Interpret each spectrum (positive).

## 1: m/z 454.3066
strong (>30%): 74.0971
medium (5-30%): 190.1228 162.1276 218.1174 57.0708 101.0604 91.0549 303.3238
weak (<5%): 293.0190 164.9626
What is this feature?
Best ion formula, uncertain: C27H40N3O3+. Confidence 0.55. It comes off at 8.9 min.
Annotated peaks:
- 57.0708 = C4H9+
- 74.0971 = C4H12N+
- 91.0549 = C7H7+
- 101.0604 = C5H9O2+
- 162.1276 = C11H16N+
- 190.1228 = C12H16NO+
- 218.1174 = C13H16NO2+
Structure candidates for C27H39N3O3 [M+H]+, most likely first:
- CCN(CC)C(=O)C(C)C1CCC2(C)CCC(NC(=O)c3ccc(C#N)cc3)C(C)C2C1O, p=0.39
- CC(C(=O)NC(C)(C)C)C1CCC2(C)CCC(NC(=O)c3ccc(C#N)cc3)C(C)C2C1O, p=0.04
- not listed, p=0.57

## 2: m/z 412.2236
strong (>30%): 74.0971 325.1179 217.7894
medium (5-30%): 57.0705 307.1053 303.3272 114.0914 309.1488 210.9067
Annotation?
By mass alone: 114.0914 C6H12NO+, 74.0971 C4H12N+, 57.0705 C4H9+. It comes off at 9.2 min.

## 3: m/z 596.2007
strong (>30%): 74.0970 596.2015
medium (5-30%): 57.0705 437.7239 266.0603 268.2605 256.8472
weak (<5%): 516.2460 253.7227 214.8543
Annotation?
Formula candidates: C37H30N3O3S+ (62% of fragment height). By mass alone: 74.0970 C4H12N+, 57.0705 C4H9+. It comes off at 9.3 min.

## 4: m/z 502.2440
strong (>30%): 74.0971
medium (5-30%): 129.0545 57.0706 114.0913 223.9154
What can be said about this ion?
Formula candidates: C27H36NO8+ (74% of fragment height). If C27H36NO8+: main product ions: 129.0545 C6H9O3+, 57.0706 C4H9+. It comes off at 9.4 min.

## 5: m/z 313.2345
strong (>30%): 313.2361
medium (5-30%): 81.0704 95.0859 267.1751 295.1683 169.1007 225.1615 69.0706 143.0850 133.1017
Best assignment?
Best ion formula, uncertain: C16H34NaO4+. This ion alone may not settle the call. It comes off at 9.7 min.

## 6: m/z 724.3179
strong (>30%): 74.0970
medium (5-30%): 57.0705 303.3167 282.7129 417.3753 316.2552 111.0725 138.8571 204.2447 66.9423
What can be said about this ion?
Formula candidates: C35H50NO15+ (38% of fragment height). By mass alone: 74.0970 C4H12N+, 57.0705 C4H9+. It comes off at 9.8 min.

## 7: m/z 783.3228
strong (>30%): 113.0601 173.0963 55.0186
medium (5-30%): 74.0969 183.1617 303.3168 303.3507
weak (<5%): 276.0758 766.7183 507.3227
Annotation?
By mass alone: 113.0601 C6H9O2+, 74.0969 C4H12N+. It comes off at 9.9 min.

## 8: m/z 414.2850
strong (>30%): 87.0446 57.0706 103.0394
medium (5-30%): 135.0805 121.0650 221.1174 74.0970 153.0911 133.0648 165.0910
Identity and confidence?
Likely formula C22H36O6 ([M+NH4]+, ion C22H40NO6+). Confidence 0.84. It comes off at 10.1 min.
Annotated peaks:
- 57.0706 = C4H9+
- 87.0446 = C4H7O2+
- 103.0394 = C4H7O3+
- 121.0650 = C8H9O+
- 133.0648 = C9H9O+
- 135.0805 = C9H11O+
- 153.0911 = C9H13O2+
- 165.0910 = C10H13O2+
- 221.1174 = C13H17O3+
Structure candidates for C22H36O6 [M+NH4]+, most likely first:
- CC(C)(C)CC(C)(C)c1ccc(OCCOCCOCCOCC(=O)O)cc1 (in silico), p=0.11
- 2-[2-[2-[2-(4-octylphenoxy)ethoxy]ethoxy]ethoxy]acetic acid, CCCCCCCCc1ccc(OCCOCCOCCOCC(=O)O)cc1, p=0.08
- CCCCCC(C)(C)c1ccc(OCCOCCOCCOCC(=O)O)cc1, p=0.05
- not listed, p=0.76

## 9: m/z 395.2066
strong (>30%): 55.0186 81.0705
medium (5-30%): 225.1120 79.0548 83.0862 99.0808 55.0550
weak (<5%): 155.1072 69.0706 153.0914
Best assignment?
Best ion formula, uncertain: C21H31O7+. Confidence 0.85. It comes off at 10.2 min.
Annotated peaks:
- 55.0186 = C3H3O+
- 55.0550 = C4H7+
- 79.0548 = C6H7+
- 81.0705 = C6H9+
- 83.0862 = C6H11+
- 99.0808 = C6H11O+
- 225.1120 = C12H17O4+

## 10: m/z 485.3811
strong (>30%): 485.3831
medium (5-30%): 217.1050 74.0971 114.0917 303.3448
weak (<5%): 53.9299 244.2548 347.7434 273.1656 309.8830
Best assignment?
Best ion formula, uncertain: C26H54NaO6+. This ion alone may not settle the call. It comes off at 10.9 min.

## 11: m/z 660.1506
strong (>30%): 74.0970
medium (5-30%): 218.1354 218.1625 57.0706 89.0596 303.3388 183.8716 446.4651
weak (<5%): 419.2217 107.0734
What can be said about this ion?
By mass alone: 89.0596 C4H9O2+, 74.0970 C4H12N+, 57.0706 C4H9+. It comes off at 11.0 min.

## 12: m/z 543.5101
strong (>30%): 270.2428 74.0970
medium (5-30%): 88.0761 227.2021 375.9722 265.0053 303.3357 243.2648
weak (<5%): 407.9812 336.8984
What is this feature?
Likely formula C32H63NO4 ([M+NH4]+, ion C32H67N2O4+). Confidence 0.73. It comes off at 11.9 min.
Annotated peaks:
- 74.0970 = C4H12N+
- 88.0761 = C4H10NO+
- 227.2021 = C14H27O2+
- 270.2428 = C16H32NO2+
Structure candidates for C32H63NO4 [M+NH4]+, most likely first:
- CCCCCCCCCCCCCCCC(=O)OCCN(CCO)C(=O)CCCCCCCCCCC (in silico), p=0.20
- not listed, p=0.80

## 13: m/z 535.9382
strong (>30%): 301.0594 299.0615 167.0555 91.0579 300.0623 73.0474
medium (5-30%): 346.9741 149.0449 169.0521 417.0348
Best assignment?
By mass alone: 149.0449 C5H9O5+. It comes off at 13.1 min.

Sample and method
Source given for the study: environmental samples
Instrument: Q Exactive
Material: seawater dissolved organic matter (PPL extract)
Setting: shipboard incubation experiment
Method: LC-MS/MS positive mode, Q Exactive
Data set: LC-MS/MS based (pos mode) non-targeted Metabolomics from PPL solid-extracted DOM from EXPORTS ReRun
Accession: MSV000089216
